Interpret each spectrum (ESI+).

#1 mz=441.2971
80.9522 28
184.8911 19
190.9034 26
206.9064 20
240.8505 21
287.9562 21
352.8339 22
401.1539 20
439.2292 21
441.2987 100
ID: Ion formula probably C26H42NaO4+. This ion alone may not settle the call. Much of the strong signal is not assigned to this ion. Retention 9.1 min.

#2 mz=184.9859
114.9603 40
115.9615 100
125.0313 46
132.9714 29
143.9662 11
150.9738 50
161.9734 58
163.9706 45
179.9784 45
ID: Reads as inorganic or metal-containing ion. This scan alone may not settle the call. Retention 8.9 min.

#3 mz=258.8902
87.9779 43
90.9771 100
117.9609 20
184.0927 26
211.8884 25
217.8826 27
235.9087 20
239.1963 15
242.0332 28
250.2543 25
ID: Reads as inorganic or metal-containing ion. This scan alone may not settle the call. Retention 9.2 min.

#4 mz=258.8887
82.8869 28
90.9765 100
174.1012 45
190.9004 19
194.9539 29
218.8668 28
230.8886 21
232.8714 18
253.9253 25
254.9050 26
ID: Reads as inorganic or metal-containing ion. This scan alone may not settle the call. Retention 9.2 min.

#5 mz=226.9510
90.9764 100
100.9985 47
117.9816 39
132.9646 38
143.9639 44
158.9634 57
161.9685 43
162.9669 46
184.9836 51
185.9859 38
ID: Reads as inorganic or metal-containing ion. This scan alone may not settle the call. Retention 9.0 min.

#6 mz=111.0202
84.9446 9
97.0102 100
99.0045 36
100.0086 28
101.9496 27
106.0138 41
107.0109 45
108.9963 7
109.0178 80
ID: Ion formula probably C2H8O3P+. This scan alone may not settle the call. Much of the strong signal is not assigned to this ion. Retention 8.9 min.

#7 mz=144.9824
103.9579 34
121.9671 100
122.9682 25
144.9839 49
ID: Ion formula probably C5H2N2NaS+. This scan alone may not settle the call. Much of the strong signal is not assigned to this ion. Retention 9.1 min.

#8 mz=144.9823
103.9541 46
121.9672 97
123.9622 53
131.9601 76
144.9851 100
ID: Reads as inorganic or metal-containing ion. Retention 8.9 min.

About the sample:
Acquired on: maXis
This injection: run type: blank; method: C18 positive ESI, maXis Q-TOF
Title: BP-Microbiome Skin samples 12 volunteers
